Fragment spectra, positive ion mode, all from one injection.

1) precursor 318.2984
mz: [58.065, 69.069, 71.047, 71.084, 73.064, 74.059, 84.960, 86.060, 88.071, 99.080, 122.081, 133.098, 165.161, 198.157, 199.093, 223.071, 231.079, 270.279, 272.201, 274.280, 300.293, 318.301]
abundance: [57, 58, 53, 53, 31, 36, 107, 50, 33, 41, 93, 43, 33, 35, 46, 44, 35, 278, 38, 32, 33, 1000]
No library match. Formula: undetermined. By mass alone: 122.081 C4H12NO3+, 86.060 C4H8NO+, 71.084 C5H11+, 58.065 C3H8N+. RT = 900 s

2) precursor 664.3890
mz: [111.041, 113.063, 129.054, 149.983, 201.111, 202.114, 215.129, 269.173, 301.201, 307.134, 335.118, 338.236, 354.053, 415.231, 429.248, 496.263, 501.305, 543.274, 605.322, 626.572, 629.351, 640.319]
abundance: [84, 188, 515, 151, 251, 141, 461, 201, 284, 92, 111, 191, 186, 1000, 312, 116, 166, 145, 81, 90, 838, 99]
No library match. Formula: undetermined. Mass differences fit H2O + NH3 to 629.351. RT = 905 s

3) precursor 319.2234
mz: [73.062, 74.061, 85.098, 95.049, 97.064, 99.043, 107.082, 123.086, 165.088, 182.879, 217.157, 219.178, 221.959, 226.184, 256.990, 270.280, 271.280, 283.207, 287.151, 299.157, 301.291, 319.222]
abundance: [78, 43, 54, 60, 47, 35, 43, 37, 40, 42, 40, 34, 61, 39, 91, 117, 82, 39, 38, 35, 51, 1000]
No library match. Formula: undetermined. By mass alone: 74.061 C3H8NO+. RT = 905 s

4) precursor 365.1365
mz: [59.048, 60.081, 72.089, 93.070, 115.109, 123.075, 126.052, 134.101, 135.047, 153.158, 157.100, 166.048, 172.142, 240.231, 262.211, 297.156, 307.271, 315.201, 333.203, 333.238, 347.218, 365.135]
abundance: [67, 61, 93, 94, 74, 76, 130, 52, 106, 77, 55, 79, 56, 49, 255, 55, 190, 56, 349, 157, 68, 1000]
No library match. Formula: undetermined. By mass alone: 93.070 C7H9+, 60.081 C3H10N+. RT = 908 s

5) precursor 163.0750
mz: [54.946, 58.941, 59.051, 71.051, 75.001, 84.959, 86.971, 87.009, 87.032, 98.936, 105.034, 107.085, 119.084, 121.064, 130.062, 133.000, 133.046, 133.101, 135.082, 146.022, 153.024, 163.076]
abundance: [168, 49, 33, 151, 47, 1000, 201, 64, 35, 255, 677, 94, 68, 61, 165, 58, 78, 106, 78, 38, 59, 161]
Tentative composition C10H11O2+. This scan alone may not settle the call. Some main peaks are unassigned, so the spectrum may be mixed. RT = 909 s

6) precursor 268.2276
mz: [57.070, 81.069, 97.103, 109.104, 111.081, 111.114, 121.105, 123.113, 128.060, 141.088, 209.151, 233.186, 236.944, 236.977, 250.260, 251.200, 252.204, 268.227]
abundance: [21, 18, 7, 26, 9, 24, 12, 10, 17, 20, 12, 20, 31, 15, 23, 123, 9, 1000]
Tentative composition C16H30NO2+. RT = 910 s

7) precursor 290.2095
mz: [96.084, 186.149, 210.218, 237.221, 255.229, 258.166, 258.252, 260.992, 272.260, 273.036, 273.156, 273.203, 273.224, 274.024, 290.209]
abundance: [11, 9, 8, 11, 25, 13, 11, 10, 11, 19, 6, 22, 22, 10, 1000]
Tentative composition C16H29NNaO2+. Another ion of the same compound would help confirm this. RT = 910 s

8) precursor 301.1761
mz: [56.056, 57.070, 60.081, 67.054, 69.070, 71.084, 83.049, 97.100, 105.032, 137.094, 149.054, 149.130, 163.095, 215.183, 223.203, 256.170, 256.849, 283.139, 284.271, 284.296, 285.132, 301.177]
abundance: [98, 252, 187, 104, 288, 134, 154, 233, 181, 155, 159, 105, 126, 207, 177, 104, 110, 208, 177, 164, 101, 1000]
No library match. Formula: undetermined. By mass alone: 69.070 C5H9+, 67.054 C5H7+, 60.081 C3H10N+, 57.070 C4H9+. RT = 910 s

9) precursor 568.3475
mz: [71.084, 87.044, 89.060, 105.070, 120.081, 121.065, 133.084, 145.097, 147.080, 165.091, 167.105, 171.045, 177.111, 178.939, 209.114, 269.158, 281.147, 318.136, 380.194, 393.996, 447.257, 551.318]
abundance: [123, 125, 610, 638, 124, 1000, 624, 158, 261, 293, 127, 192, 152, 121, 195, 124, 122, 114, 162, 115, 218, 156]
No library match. Ranked ion formulas (unconfirmed): C25H50N3O11+ (score 0.15, explains 93%). Mass differences fit NH3 to 551.318. By mass alone: 145.097 C6H13N2O2+, 120.081 C8H10N+, 89.060 C4H9O2+, 87.044 C4H7O2+. Commonly read as 89.060 (polyethylene glycol unit), though other structures fit. RT = 910 s

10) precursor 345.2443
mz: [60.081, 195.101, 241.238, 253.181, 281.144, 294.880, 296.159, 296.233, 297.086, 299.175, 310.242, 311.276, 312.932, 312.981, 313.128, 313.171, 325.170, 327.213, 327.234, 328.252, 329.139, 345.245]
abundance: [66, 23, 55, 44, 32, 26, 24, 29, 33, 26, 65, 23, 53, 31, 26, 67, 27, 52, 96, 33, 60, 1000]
Tentative composition C22H33O3+. RT = 911 s

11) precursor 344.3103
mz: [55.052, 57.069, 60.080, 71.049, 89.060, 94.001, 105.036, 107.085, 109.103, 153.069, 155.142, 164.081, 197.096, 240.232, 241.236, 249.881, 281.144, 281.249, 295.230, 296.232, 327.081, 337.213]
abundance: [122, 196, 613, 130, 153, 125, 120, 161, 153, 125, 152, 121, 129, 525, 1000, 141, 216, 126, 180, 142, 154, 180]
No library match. Formula: undetermined. By mass alone: 109.103 C8H13+, 107.085 C8H11+, 89.060 C4H9O2+, 60.080 C3H10N+, 57.069 C4H9+. Commonly read as 89.060 (polyethylene glycol unit), though other structures fit. RT = 913 s

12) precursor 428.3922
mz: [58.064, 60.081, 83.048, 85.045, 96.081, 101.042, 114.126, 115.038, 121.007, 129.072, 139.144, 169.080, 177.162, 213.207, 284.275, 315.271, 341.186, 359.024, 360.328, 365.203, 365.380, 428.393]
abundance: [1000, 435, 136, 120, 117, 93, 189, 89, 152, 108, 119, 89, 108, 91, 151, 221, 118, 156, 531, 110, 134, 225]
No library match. Ranked ion formulas (unconfirmed): C29H50NO+ (score 0.67, explains 42%). The first would be C29H49NO as [M+H]+. If C29H50NO+: peaks explained: 360.328 C24H42NO+, 315.271 C22H35O+, 96.081 C6H10N+, 60.081 C3H10N+, 58.064 C3H8N+. Mass differences fit C5H8 to 360.328. RT = 914 s

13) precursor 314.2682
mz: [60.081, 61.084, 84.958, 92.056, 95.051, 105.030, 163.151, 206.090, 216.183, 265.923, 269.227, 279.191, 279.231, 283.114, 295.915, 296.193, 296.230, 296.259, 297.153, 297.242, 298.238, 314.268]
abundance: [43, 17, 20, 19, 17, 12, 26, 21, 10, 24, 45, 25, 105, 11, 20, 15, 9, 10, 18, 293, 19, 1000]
Tentative composition C18H36NO3+. RT = 915 s.
Peaks:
314.268: C18H36NO3+ (precursor)
298.238: C17H32NO3+
297.242: C18H33O3+
279.231: C18H31O2+
60.081: C3H10N+

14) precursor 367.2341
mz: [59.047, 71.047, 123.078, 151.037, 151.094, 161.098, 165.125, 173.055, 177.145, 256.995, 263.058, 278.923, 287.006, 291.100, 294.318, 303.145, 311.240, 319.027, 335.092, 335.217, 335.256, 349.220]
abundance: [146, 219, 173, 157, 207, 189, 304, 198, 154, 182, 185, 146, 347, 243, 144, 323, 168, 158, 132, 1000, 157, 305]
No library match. Formula: undetermined. By mass alone: 173.055 C6H9N2O4+. RT = 917 s

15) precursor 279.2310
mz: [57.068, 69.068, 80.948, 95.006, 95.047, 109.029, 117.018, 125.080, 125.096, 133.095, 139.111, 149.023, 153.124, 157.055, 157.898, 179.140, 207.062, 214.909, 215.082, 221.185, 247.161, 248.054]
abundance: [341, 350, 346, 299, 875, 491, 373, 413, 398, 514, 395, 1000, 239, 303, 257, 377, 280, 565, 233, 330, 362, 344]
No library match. Formula: undetermined. By mass alone: 109.029 C6H5O2+. RT = 917 s

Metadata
Instrument: 6545 Q-TOF LC/MS
Run details: run type: blank
Study: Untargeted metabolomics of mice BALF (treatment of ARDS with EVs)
Tags: BALF, Mouse, ARDS, Lung inflammation, Extracellular vesicles
